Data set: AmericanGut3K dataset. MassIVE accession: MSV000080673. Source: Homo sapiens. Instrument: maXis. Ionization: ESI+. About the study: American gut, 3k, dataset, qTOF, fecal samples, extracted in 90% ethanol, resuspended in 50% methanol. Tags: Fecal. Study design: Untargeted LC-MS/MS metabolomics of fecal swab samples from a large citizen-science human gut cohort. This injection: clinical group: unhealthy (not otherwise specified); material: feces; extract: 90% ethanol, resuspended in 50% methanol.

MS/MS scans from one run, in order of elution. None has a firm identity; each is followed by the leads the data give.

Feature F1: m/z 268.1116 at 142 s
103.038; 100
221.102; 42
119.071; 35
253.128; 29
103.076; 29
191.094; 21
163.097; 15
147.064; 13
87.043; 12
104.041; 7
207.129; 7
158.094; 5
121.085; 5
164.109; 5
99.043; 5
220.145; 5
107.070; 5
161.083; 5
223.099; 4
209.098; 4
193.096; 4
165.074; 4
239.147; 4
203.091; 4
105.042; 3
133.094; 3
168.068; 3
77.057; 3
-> Fragments with one fitting formula: 103.076 C5H11O2+, 103.038 C4H7O3+, 87.043 C4H7O2+.

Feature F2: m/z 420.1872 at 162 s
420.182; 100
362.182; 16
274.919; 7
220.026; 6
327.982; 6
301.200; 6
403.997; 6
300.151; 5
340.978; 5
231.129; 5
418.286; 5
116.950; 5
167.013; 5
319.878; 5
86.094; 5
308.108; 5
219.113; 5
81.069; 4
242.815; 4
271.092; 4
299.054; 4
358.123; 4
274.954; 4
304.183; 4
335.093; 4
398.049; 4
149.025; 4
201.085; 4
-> Fragments with one fitting formula: 81.069 C6H9+.

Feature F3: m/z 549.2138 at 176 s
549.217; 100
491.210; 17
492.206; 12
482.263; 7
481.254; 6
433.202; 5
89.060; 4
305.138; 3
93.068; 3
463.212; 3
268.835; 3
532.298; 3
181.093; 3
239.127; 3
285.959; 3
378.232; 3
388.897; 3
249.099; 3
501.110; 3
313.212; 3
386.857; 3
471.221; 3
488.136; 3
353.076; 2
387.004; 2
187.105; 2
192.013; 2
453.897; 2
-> Losses from the precursor: C3H2O3 to 463.212. Fragments with one fitting formula: 89.060 C4H9O2+.

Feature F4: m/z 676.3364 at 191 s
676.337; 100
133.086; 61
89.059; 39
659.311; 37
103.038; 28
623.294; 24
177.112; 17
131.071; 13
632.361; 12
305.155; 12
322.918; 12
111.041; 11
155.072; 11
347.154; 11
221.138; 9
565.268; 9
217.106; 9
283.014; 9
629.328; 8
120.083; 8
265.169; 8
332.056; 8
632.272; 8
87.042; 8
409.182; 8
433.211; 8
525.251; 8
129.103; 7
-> Losses from the precursor: NH3 to 659.311. Fragments with one fitting formula: 133.086 C6H13O3+, 131.071 C6H11O3+, 103.038 C4H7O3+, 89.059 C4H9O2+. Tentative formulas, best first: C32H54NO12S+ (88% of fragment height).

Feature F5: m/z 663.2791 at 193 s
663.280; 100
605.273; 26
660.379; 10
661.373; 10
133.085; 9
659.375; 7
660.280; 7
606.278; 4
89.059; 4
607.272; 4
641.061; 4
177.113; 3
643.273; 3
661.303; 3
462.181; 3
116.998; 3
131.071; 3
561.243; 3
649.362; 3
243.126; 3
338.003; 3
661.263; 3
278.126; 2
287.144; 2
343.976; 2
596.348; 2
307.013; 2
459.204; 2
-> Losses from the precursor: HF to 643.273. Fragments with one fitting formula: 131.071 C6H11O3+, 89.059 C4H9O2+.

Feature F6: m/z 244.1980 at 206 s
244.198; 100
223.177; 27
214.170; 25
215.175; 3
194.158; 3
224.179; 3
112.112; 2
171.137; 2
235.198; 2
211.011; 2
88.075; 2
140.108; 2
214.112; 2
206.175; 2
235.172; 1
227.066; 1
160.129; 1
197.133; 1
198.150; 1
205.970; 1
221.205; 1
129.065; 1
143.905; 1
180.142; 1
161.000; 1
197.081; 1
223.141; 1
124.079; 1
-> No confident match or formula.

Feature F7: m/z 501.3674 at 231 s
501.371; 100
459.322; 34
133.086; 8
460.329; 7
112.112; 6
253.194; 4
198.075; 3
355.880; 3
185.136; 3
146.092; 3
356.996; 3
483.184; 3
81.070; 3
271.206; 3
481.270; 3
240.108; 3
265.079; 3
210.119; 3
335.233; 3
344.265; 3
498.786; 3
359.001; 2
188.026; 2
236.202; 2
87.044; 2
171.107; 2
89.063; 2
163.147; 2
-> Losses from the precursor: C3H6 to 459.322. Fragments with one fitting formula: 163.147 C12H19+, 112.112 C7H14N+, 87.044 C4H7O2+, 81.070 C6H9+.

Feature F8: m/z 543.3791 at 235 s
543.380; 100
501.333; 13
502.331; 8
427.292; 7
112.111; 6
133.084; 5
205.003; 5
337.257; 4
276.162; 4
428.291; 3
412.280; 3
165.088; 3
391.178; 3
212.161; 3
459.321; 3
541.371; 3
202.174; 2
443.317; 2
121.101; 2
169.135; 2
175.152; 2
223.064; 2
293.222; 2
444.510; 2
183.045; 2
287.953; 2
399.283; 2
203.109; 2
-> Losses from the precursor: C3H6 to 501.333. Fragments with one fitting formula: 121.101 C9H13+.
